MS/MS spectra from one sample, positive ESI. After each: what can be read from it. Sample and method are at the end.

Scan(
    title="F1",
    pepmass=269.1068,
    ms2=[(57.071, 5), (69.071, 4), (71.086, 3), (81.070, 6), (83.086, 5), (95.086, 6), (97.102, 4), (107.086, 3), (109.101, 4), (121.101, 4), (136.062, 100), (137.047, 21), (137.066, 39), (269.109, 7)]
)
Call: Fragments with one fitting formula: 95.086 C7H11+, 81.070 C6H9+. No formula scored well. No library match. Retention time: 4.3 min.

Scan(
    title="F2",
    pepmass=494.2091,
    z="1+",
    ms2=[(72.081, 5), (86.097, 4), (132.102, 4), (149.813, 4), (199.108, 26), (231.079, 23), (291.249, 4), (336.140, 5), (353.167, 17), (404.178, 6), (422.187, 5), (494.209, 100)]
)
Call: Fragments with one fitting formula: 86.097 C5H12N+, 72.081 C4H10N+. No formula scored well. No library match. Retention time: 4.3 min.

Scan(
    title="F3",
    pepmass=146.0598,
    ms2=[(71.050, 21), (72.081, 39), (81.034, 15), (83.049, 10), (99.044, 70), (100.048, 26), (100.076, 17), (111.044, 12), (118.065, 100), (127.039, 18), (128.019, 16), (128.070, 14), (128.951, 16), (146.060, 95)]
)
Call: The ion is C9H8NO+. Retention time: 4.2 min.

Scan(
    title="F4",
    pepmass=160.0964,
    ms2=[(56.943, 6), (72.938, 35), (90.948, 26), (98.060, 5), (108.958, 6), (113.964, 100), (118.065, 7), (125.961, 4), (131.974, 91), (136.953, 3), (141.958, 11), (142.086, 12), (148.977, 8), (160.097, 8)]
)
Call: Best ion formula, uncertain: C7H14NO3+. This spectrum alone may not be enough to confirm it. Some main peaks are unassigned, so the spectrum may be mixed. Retention time: 4.4 min.

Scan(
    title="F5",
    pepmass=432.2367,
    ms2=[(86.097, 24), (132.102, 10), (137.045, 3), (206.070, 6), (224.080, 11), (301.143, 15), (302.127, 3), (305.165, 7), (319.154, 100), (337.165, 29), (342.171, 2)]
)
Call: Fragments with one fitting formula: 132.102 C6H14NO2+, 86.097 C5H12N+. Possible markers: 86.097 (leucine or isoleucine immonium). No formula scored well. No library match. Retention time: 4.3 min.

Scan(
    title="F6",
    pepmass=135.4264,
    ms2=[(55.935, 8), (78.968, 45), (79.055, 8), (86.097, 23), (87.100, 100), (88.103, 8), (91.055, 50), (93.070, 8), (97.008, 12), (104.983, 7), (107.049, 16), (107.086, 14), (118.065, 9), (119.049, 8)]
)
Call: No formula scored well. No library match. Retention time: 4.2 min.

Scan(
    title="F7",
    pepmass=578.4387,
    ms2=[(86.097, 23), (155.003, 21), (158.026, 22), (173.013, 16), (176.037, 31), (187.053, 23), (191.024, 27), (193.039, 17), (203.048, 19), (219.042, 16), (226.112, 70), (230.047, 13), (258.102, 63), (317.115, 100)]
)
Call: Fragments with one fitting formula: 86.097 C5H12N+. Possible markers: 86.097 (leucine or isoleucine immonium). No formula scored well. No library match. Retention time: 4.2 min.

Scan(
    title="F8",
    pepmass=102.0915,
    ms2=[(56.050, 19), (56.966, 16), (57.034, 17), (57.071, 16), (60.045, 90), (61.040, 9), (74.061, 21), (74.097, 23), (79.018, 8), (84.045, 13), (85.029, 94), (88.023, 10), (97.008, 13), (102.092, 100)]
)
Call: Best ion formula, uncertain: C5H12NO+. Retention time: 4.3 min.
Peak assignments: 102.092 C5H12NO+ precursor; 74.097 C4H12N+; 74.061 C3H8NO+; 60.045 C2H6NO+; 57.071 C4H9+; 57.034 C3H5O+; 56.050 C3H6N+

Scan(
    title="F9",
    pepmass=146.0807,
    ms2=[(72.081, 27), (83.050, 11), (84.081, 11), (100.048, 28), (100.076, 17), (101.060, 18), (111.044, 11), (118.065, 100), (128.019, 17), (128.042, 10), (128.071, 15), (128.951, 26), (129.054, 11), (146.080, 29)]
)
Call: Ion C6H12NO3+, likely [M+H]+ of C6H11NO3; structure open. Retention time: 4.3 min.

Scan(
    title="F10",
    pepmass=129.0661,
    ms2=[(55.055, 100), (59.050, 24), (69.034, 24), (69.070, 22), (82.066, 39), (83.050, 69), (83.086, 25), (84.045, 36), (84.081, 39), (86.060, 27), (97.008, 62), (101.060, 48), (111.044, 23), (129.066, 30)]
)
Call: Mass differences fit HNCO to 86.060, CH3NO to 84.045. Fragments with one fitting formula: 101.060 C5H9O2+, 86.060 C4H8NO+, 84.045 C4H6NO+, 83.050 C5H7O+, 82.066 C5H8N+. Possible markers: 84.045 (glutamate or glutamine fragment). No formula scored well. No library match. Retention time: 4.3 min.

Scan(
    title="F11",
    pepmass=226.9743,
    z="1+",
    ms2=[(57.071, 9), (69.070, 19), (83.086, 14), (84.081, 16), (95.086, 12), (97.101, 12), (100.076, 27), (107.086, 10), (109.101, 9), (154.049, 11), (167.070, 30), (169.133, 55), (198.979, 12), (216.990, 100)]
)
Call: Mass differences fit CO to 198.979. No formula scored well. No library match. Retention time: 4.5 min.

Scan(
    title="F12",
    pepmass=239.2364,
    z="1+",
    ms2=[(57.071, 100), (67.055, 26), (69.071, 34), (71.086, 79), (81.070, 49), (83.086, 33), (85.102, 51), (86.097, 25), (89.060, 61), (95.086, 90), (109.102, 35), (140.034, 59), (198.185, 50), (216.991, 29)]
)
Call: Fragments with one fitting formula: 109.102 C8H13+, 95.086 C7H11+, 85.102 C6H13+, 83.086 C6H11+, 81.070 C6H9+. No formula scored well. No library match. Retention time: 4.5 min.

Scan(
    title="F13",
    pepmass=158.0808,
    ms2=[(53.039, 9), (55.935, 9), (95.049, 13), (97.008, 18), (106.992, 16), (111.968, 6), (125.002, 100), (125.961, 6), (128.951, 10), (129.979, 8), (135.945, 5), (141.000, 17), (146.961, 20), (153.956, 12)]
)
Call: Best ion formula, uncertain: C7H12NO3+. Some main peaks are unassigned, so the spectrum may be mixed. Retention time: 4.3 min.

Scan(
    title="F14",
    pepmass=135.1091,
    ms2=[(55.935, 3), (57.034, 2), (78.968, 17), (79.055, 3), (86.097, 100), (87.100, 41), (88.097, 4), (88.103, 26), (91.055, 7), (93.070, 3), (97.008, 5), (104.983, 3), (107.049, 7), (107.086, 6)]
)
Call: No formula scored well. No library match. Retention time: 4.3 min.

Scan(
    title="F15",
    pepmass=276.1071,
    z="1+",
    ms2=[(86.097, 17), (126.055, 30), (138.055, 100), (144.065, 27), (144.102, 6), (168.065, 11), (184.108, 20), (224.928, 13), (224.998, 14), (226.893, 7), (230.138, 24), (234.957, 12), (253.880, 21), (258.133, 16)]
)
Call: The ion is C11H18NO7+. Retention time: 4.5 min.
Peak assignments: 168.065 C8H10NO3+; 144.102 C7H14NO2+; 144.065 C6H10NO3+; 138.055 C7H8NO2+; 126.055 C6H8NO2+; 86.097 C5H12N+
Candidates for C11H19NO8 [M+H-H2O]+, with the chance of each: N-Acetylmuramic Acid, CC(=O)NC1C(O)OC(CO)C(O)C1OC(C)C(=O)O 0.33; something else 0.67

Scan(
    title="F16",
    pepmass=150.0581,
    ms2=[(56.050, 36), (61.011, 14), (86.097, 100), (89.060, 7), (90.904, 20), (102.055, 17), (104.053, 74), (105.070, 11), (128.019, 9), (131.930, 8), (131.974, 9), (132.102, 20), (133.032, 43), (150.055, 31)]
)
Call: Likely Methionine, CSCCC(N)C(=O)O (C5H11NO2S, [M+H]+). Class: Carboxylic acids and derivatives. Retention time: 4.3 min.
Peak assignments: 133.032 C5H9O2S+; 104.053 C4H10NS+; 102.055 C4H8NO2+; 89.060 C4H9O2+; 86.097 C5H12N+; 61.011 C2H5S+; 56.050 C3H6N+
Candidates for C5H11NO2S [M+H]+, with the chance of each: Methionine, CSCCC(N)C(=O)O 0.85; something else 0.15

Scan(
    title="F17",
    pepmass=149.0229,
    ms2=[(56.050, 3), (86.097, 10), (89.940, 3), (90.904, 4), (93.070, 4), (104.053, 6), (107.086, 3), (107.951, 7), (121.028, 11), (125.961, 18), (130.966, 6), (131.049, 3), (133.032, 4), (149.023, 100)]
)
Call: Mass differences fit CO to 121.028. No formula scored well. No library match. Retention time: 4.2 min.

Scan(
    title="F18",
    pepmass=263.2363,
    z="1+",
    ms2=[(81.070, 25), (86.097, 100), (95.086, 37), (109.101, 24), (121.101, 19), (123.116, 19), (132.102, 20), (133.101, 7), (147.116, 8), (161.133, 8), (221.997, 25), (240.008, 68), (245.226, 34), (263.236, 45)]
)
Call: Mass differences fit H2O to 245.226. Fragments with one fitting formula: 161.133 C12H17+, 147.116 C11H15+, 133.101 C10H13+, 123.116 C9H15+, 121.101 C9H13+, 109.101 C8H13+, 95.086 C7H11+, 81.070 C6H9+. No formula scored well. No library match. Retention time: 4.4 min.

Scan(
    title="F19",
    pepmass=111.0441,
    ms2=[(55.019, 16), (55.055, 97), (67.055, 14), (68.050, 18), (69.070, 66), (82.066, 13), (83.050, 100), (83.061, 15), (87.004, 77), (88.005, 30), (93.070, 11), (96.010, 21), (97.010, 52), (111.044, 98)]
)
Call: The ion is C6H7O2+. Retention time: 4.5 min.

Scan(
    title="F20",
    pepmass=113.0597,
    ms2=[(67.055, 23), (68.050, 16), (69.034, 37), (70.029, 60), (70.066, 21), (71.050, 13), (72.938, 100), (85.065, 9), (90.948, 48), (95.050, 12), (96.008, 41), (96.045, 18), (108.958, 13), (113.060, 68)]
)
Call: Mass differences fit H2O to 95.050, C2H2O to 71.050, CH2O2 to 67.055. Fragments with one fitting formula: 95.050 C6H7O+, 85.065 C5H9O+. No formula scored well. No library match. Retention time: 4.4 min.

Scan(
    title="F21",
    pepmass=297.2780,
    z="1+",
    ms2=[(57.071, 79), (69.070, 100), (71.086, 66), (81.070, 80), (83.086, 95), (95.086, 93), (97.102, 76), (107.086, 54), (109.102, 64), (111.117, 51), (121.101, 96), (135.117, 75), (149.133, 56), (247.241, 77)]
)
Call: A weak lead: FA 18:1 methyl ester, C19H36O2, [M+H]+. Retention time: 4.3 min.
Peak assignments: 247.241 C18H31+; 149.133 C11H17+; 135.117 C10H15+; 121.101 C9H13+; 111.117 C8H15+; 109.102 C8H13+; 107.086 C8H11+; 97.102 C7H13+; 95.086 C7H11+; 83.086 C6H11+; 81.070 C6H9+; 71.086 C5H11+; 69.070 C5H9+; 57.071 C4H9+

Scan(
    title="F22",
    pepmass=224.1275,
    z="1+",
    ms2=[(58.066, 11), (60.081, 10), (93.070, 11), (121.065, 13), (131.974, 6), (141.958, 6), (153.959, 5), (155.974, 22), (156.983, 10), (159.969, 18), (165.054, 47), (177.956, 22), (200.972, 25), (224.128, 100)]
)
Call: Best ion formula, uncertain: C12H18NO3+. Retention time: 4.4 min.

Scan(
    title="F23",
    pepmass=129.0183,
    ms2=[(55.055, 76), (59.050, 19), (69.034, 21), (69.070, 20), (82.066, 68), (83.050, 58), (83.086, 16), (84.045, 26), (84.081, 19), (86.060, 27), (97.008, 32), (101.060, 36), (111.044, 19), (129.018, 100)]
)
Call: No formula scored well. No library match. Retention time: 4.3 min.

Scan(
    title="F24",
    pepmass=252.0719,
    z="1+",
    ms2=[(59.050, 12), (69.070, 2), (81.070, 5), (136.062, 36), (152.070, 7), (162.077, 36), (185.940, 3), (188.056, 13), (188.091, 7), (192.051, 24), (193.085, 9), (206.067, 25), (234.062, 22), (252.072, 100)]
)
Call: [M+H]+ of C9H9N5O4; best candidate, uncertain: 2-(9H-purin-6-ylamino)butanedioic acid, O=C(O)CC(Nc1ncnc2[nH]cnc12)C(=O)O. Class: Carboxylic acids and derivatives. Retention time: 4.4 min.
Peak assignments: 252.072 C9H10N5O4+ precursor; 234.062 C9H8N5O3+; 206.067 C8H8N5O2+; 192.051 C7H6N5O2+; 188.056 C8H6N5O+; 162.077 C7H8N5+; 136.062 C5H6N5+; 81.070 C6H9+; 59.050 C3H7O+
Candidates for C9H9N5O4 [M+H]+, with the chance of each: 2-(9H-purin-6-ylamino)butanedioic acid, O=C(O)CC(Nc1ncnc2[nH]cnc12)C(=O)O 0.53; something else 0.47

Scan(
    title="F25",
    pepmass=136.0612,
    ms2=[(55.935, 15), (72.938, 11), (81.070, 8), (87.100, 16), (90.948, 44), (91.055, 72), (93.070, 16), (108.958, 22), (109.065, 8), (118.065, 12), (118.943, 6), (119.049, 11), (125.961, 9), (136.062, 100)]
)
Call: Best ion formula, uncertain: C5H6N5+. Retention time: 4.3 min.

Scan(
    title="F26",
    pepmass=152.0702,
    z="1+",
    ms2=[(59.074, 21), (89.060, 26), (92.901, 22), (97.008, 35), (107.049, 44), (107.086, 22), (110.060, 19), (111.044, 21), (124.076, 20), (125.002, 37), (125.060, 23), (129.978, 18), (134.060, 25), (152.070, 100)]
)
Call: The ion is C8H10NO2+. Retention time: 4.4 min.

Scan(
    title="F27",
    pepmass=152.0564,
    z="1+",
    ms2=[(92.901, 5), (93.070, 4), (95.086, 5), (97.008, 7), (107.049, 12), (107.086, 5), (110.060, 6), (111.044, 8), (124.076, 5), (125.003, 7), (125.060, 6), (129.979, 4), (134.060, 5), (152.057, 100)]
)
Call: The ion is C5H6N5O+. Possibly formed in the source. Retention time: 4.2 min.

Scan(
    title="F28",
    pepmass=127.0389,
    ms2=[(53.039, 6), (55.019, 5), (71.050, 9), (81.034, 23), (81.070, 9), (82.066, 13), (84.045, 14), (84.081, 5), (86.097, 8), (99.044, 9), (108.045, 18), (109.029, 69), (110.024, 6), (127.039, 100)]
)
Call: Mass differences fit H2O to 109.029, CO to 99.044, CH2O2 to 81.034. Fragments with one fitting formula: 109.029 C6H5O2+, 99.044 C5H7O2+, 81.034 C5H5O+. No formula scored well. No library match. Retention time: 4.3 min.

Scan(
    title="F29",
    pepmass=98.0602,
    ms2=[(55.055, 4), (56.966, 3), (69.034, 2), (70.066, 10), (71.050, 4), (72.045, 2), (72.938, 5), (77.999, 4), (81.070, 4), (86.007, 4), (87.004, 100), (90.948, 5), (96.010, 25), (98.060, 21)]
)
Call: Best ion formula, uncertain: C5H8NO+. This spectrum alone may not be enough to confirm it. Some main peaks are unassigned, so the spectrum may be mixed. Retention time: 4.2 min.

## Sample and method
Organism: Mus musculus
Treatment: high-fat diet
Dataset: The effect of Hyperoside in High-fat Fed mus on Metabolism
